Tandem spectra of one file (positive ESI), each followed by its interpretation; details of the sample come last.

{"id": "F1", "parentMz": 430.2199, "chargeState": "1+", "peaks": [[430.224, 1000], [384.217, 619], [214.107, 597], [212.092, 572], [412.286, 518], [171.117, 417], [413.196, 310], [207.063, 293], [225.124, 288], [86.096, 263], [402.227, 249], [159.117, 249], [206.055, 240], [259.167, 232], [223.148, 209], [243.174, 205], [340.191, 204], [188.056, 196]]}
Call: Small ions: 171.117 C13H15+, 159.117 C12H15+, 86.096 C5H12N+. No confident formula. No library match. Eluted at 250 s.

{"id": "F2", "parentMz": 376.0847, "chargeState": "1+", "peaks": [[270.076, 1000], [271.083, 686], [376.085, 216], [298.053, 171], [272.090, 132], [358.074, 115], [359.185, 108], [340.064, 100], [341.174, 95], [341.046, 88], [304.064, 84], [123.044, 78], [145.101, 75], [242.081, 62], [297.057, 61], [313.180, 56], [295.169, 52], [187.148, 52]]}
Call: Ion formula probably C18H18NO6S+. Eluted at 254 s.
Peaks: m/z 123.044 C7H7O2+ | m/z 145.101 C11H13+ | m/z 242.081 C14H12NO3+ | m/z 270.076 C15H12NO4+ | m/z 271.083 C15H13NO4+• | m/z 297.057 C17H13O3S+ (loss of CH5NO3) | m/z 298.053 C16H12NO3S+ (loss of C2H6O3) | m/z 304.064 C15H14NO4S+ (loss of C3H4O2) | m/z 340.064 C18H14NO4S+ (loss of 2 H2O) | m/z 358.074 C18H16NO5S+ (loss of H2O) | m/z 376.085 precursor

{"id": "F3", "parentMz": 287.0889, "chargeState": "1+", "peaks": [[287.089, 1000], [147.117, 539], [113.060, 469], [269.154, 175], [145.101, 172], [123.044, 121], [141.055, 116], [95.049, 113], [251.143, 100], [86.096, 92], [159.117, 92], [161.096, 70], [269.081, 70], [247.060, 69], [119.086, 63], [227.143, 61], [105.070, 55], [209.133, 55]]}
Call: Small ions: 159.117 C12H15+, 147.117 C11H15+, 145.101 C11H13+, 141.055 C7H9O3+, 123.044 C7H7O2+, 119.086 C9H11+, 113.060 C6H9O2+, 105.070 C8H9+, 95.049 C6H7O+, 86.096 C5H12N+. No confident formula. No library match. Eluted at 251 s.

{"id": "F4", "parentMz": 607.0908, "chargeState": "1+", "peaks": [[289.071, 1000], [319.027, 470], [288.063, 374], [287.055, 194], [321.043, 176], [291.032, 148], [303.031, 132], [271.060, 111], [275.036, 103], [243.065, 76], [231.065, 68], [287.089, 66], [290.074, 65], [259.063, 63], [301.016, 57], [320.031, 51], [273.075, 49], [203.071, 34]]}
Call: Likely formula C30H22O12S ([M+H]+, ion C30H23O12S+). Eluted at 252 s.
Peaks: m/z 231.065 C13H11O4+ | m/z 243.065 C14H11O4+ | m/z 271.060 C15H11O5+ | m/z 287.055 C15H11O6+ | m/z 287.089 C20H15S+ | m/z 288.063 C15H12O6+• | m/z 289.071 C15H13O6+ | m/z 291.032 C14H11O5S+ | m/z 301.016 C15H9O5S+ | m/z 303.031 C15H11O5S+ | m/z 319.027 C15H11O6S+ | m/z 321.043 C15H13O6S+

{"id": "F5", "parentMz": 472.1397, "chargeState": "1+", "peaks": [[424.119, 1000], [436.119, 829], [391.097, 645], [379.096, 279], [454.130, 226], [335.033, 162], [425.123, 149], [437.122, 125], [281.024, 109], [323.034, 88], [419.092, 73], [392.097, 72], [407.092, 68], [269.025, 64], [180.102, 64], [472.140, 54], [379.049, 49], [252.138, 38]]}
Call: Precursor loses H2O to 454.130, 2 H2O to 436.119. No confident formula. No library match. Eluted at 248 s.

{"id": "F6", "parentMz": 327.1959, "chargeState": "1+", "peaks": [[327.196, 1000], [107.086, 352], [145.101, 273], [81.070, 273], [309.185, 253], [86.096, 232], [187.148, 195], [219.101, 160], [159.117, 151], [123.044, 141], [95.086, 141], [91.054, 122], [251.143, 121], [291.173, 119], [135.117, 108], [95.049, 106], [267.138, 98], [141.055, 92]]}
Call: Precursor loses H2O to 309.185. Small ions: 159.117 C12H15+, 145.101 C11H13+, 141.055 C7H9O3+, 135.117 C10H15+, 123.044 C7H7O2+, 107.086 C8H11+, 95.086 C7H11+, 95.049 C6H7O+, 91.054 C7H7+, 86.096 C5H12N+, 81.070 C6H9+. No confident formula. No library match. Eluted at 253 s.

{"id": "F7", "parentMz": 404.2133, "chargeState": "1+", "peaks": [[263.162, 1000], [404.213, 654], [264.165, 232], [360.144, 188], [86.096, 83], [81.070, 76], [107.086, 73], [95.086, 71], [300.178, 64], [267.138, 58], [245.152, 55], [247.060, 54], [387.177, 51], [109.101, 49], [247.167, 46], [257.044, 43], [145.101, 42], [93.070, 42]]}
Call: Ion formula probably C21H32NaO6+. The selected precursor is its M+1 isotope peak. Eluted at 252 s.

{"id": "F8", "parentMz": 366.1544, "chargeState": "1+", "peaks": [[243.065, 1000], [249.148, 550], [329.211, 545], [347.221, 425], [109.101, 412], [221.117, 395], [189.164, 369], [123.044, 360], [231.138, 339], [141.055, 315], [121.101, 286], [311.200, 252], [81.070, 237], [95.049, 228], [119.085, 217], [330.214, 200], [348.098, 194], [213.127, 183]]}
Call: Ion formula probably C18H24NO7+. Eluted at 254 s.
Peaks: m/z 81.070 C6H9+ | m/z 95.049 C6H7O+ | m/z 109.101 C8H13+ | m/z 119.085 C9H11+ | m/z 123.044 C7H7O2+ | m/z 141.055 C7H9O3+ | m/z 189.164 C14H21+ | m/z 213.127 C15H17O+ | m/z 221.117 C13H17O3+ | m/z 231.138 C15H19O2+ | m/z 249.148 C15H21O3+

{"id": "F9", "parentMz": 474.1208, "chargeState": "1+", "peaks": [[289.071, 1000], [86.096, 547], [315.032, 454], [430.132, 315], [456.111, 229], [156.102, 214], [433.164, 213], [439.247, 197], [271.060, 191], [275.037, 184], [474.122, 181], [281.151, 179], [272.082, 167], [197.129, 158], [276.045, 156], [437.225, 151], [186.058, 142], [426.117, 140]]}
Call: Precursor loses H2O to 456.111, CO2 to 430.132, CH4S to 426.117. Small ions: 156.102 C8H14NO2+, 86.096 C5H12N+. No confident formula. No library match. Eluted at 253 s.

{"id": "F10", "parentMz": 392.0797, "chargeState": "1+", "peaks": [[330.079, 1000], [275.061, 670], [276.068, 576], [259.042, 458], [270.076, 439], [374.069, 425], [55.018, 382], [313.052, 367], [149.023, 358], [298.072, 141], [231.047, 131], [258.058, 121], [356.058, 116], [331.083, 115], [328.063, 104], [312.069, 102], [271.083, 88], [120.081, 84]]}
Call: Likely metal adduct ion. Eluted at 250 s.

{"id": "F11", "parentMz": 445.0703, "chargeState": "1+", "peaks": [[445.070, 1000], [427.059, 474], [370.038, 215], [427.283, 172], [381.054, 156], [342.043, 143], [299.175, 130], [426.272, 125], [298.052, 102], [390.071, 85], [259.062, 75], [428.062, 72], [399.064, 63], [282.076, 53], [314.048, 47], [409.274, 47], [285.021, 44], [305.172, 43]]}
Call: Ion formula probably C20H17N2O8S+. Eluted at 251 s.
Peaks: m/z 282.076 C16H12NO4+ | m/z 285.021 C15H9O4S+ | m/z 314.048 C16H12NO4S+ | m/z 342.043 C17H12NO5S+ | m/z 370.038 C18H12NO6S+ (loss of C2H5NO2) | m/z 381.054 C19H13N2O5S+ (loss of CH2O2 + H2O) | m/z 399.064 C19H15N2O6S+ (loss of CH2O2) | m/z 427.059 C20H15N2O7S+ (loss of H2O) | m/z 445.070 precursor

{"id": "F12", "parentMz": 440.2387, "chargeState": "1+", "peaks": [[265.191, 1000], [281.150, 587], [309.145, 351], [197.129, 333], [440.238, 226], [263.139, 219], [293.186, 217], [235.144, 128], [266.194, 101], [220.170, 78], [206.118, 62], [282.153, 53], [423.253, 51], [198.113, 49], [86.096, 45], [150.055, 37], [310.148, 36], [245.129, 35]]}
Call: Formula candidates: C21H34N3O7+ (score 0.63, explains 86%). The first would be C21H33N3O7 as [M+H]+. Under C21H34N3O7+: fragment formulas: 309.145 C15H21N2O5+, 293.186 C16H25N2O3+, 281.150 C14H21N2O4+, 265.191 C15H25N2O2+, 263.139 C14H19N2O3+, 235.144 C13H19N2O2+, 220.170 C14H22NO+, 206.118 C12H16NO2+, 198.113 C10H16NO3+, 197.129 C10H17N2O2+, 86.096 C5H12N+. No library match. Eluted at 248 s.

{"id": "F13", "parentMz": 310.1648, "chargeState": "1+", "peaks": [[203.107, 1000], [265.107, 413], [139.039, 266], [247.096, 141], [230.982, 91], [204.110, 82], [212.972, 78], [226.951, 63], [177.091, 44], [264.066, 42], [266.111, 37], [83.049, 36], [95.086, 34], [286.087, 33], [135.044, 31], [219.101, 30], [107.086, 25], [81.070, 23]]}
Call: Likely formula C16H20O5 ([M+NH4]+, ion C16H24NO5+). Eluted at 255 s.
Peaks: m/z 139.039 C7H7O3+ | m/z 177.091 C11H13O2+ | m/z 203.107 C13H15O2+ | m/z 247.096 C14H15O4+ (loss of C2H9NO) | m/z 265.107 C14H17O5+ (loss of C2H7N)

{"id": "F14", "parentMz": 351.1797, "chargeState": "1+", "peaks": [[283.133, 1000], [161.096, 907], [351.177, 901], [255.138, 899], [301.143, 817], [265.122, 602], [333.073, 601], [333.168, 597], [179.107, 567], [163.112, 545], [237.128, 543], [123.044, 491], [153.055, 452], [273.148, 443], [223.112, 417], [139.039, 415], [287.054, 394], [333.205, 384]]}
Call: Likely formula C19H26O6 ([M+H]+, ion C19H27O6+). Eluted at 248 s.
Peaks: m/z 123.044 C7H7O2+ | m/z 139.039 C7H7O3+ | m/z 153.055 C8H9O3+ | m/z 161.096 C11H13O+ | m/z 163.112 C11H15O+ | m/z 179.107 C11H15O2+ | m/z 223.112 C16H15O+ | m/z 237.128 C17H17O+ | m/z 255.138 C17H19O2+ (loss of C2H8O4) | m/z 265.122 C18H17O2+ (loss of CH10O4) | m/z 273.148 C17H21O3+ (loss of C2H6O3) | m/z 283.133 C18H19O3+ (loss of CH8O3) | m/z 301.143 C18H21O4+ (loss of CH6O2) | m/z 351.177 precursor
Ranked candidates for C19H26O6 [M+H]+: 0.07 COC(=O)C(C)=CCCC(C)=CCC1(CC(=O)O)CC(=O)CCC1=O | 0.03 C=C(CCC(=O)O)C1CCC2(C)OC3=C(CC12)C(=O)C(OC)CC3O (in silico) | 0.90 other

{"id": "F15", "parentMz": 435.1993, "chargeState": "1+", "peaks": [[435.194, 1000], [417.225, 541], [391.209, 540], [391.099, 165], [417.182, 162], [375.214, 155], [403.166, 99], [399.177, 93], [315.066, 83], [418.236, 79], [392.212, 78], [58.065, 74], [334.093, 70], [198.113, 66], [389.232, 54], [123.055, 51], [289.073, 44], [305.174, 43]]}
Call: Precursor loses CO2 to 391.209. Small ions: 123.055 C6H7N2O+, 58.065 C3H8N+. No confident formula. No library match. Eluted at 247 s.

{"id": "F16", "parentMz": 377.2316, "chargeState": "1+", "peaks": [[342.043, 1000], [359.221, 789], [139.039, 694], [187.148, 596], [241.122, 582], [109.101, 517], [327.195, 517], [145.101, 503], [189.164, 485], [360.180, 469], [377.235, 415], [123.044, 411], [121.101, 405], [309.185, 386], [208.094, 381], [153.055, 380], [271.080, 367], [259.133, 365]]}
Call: Ion formula probably C22H33O5+. Eluted at 253 s.
Peaks: m/z 109.101 C8H13+ | m/z 123.044 C7H7O2+ | m/z 139.039 C7H7O3+ | m/z 145.101 C11H13+ | m/z 153.055 C8H9O3+ | m/z 187.148 C14H19+ | m/z 189.164 C14H21+ | m/z 259.133 C16H19O3+ | m/z 309.185 C21H25O2+ (loss of CH8O3) | m/z 327.195 C21H27O3+ (loss of CH6O2) | m/z 359.221 C22H31O4+ (loss of H2O) | m/z 377.235 precursor

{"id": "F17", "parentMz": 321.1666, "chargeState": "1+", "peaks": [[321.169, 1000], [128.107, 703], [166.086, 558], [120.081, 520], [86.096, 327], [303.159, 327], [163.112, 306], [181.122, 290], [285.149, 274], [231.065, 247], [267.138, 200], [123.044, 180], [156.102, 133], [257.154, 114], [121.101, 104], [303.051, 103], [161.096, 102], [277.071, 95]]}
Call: Formula candidates: C13H25N2O7+ (score 0.55, explains 65%); C14H29N2O2S2+ (score 0.12, explains 61%). The first would be C13H24N2O7 as [M+H]+. Under C13H25N2O7+: main product ions: 181.122 C11H17O2+, 166.086 C9H12NO2+, 163.112 C11H15O+, 161.096 C11H13O+, 156.102 C8H14NO2+, 128.107 C7H14NO+, 123.044 C7H7O2+, 120.081 C8H10N+, 86.096 C5H12N+. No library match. Eluted at 250 s.

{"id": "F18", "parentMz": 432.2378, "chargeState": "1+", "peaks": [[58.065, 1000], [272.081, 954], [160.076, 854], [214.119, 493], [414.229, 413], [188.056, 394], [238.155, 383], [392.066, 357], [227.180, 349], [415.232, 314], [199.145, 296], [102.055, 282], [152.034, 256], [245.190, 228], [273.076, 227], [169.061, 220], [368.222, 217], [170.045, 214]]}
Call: Ion formula probably C24H34NO6+. This scan alone may not settle the call. Eluted at 247 s.
Peaks: m/z 58.065 C3H8N+ | m/z 102.055 C4H8NO2+ | m/z 152.034 C7H6NO3+ | m/z 160.076 C10H10NO+ | m/z 170.045 C7H8NO4+ | m/z 188.056 C7H10NO5+ | m/z 227.180 C17H23+ | m/z 245.190 C17H25O+ | m/z 273.076 C15H13O5+ | m/z 368.222 C23H30NO3+ (loss of CH2O2 + H2O) | m/z 414.229 C24H32NO5+ (loss of H2O)

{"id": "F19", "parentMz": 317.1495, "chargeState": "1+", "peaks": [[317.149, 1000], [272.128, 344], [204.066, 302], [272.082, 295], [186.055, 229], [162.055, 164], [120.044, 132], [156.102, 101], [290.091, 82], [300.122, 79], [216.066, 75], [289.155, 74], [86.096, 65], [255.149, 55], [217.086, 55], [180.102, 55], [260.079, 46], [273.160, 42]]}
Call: Likely formula C17H20N2O4 ([M+H]+, ion C17H21N2O4+). Eluted at 255 s.
Peaks: m/z 86.096 C5H12N+ | m/z 120.044 C7H6NO+ | m/z 156.102 C8H14NO2+ | m/z 162.055 C9H8NO2+ | m/z 180.102 C10H14NO2+ | m/z 186.055 C11H8NO2+ | m/z 204.066 C11H10NO3+ | m/z 216.066 C12H10NO3+ | m/z 217.086 C13H13O3+ | m/z 255.149 C16H19N2O+ (loss of CH2O3) | m/z 260.079 C13H12N2O4+• | m/z 272.128 C16H18NO3+ (loss of CH3NO) | m/z 273.160 C16H21N2O2+ (loss of CO2) | m/z 289.155 C16H21N2O3+ (loss of CO) | m/z 317.149 precursor

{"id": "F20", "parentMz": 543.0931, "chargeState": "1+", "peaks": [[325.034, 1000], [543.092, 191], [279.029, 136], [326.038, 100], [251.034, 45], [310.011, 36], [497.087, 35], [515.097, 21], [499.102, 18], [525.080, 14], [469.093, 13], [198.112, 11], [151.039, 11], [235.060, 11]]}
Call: Formula candidates: C29H19O11+ (score 0.75, explains 93%); C23H25Cl2N2O9+ (score 0.17, explains 96%). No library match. Eluted at 250 s.

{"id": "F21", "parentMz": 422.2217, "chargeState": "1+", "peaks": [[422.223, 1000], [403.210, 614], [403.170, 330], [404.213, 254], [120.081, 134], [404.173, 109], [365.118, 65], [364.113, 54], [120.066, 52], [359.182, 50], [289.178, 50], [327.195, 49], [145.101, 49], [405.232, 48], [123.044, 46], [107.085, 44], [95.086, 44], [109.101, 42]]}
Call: Small ions: 145.101 C11H13+, 123.044 C7H7O2+, 120.081 C8H10N+, 109.101 C8H13+, 107.085 C8H11+, 95.086 C7H11+. No confident formula. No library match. Eluted at 248 s.

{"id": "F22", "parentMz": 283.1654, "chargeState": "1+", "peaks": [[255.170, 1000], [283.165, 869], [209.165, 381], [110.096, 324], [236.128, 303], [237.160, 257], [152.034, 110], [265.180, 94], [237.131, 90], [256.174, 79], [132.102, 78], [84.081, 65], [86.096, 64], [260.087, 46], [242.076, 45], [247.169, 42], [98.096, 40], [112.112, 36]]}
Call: Likely formula C14H22N2O4 ([M+H]+, ion C14H23N2O4+). Class: Carboxylic acids and derivatives. Eluted at 249 s.
Peaks: m/z 84.081 C5H10N+ | m/z 86.096 C5H12N+ | m/z 98.096 C6H12N+ | m/z 110.096 C7H12N+ | m/z 132.102 C6H14NO2+ | m/z 152.034 C7H6NO3+ | m/z 209.165 C12H21N2O+ (loss of C2H2O3) | m/z 236.128 C13H18NO3+ (loss of CH5NO) | m/z 237.160 C13H21N2O2+ (loss of CH2O2) | m/z 255.170 C13H23N2O3+ (loss of CO) | m/z 283.165 precursor

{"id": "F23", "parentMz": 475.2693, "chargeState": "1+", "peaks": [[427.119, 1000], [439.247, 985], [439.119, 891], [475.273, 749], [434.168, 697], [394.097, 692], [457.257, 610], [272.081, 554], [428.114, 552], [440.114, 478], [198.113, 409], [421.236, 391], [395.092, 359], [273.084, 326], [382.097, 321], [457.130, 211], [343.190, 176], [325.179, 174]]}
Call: No confident formula. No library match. Eluted at 247 s.

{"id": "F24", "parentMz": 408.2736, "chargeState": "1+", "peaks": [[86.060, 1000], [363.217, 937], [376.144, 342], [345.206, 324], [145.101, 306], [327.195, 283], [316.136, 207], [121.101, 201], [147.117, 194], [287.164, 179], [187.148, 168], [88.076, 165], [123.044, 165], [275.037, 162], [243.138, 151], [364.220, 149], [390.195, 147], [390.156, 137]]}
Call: Ion formula probably C23H38NO5+. Eluted at 252 s.
Peaks: m/z 123.044 C7H7O2+ | m/z 145.101 C11H13+ | m/z 147.117 C11H15+ | m/z 187.148 C14H19+ | m/z 327.195 C21H27O3+ (loss of C2H11NO2) | m/z 345.206 C21H29O4+ (loss of C2H9NO) | m/z 363.217 C21H31O5+ (loss of C2H7N)

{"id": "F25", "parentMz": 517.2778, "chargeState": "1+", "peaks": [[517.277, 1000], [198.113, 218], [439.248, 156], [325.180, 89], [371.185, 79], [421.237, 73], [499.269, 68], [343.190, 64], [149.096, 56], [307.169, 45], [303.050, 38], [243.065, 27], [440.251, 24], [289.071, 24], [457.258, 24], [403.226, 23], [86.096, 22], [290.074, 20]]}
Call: Precursor loses C2H4O2 to 457.258. Small ions: 149.096 C10H13O+, 86.096 C5H12N+. No confident formula. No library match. Eluted at 250 s.

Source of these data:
Organism or sample type: Alternaria
Instrument: Q Exactive
Study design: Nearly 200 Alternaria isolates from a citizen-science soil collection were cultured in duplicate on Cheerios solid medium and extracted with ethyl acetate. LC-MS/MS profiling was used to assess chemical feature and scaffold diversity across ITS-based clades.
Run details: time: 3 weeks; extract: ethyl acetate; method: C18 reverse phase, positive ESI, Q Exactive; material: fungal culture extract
Study: Chemical and Genetic Fungal Diversity
Accession: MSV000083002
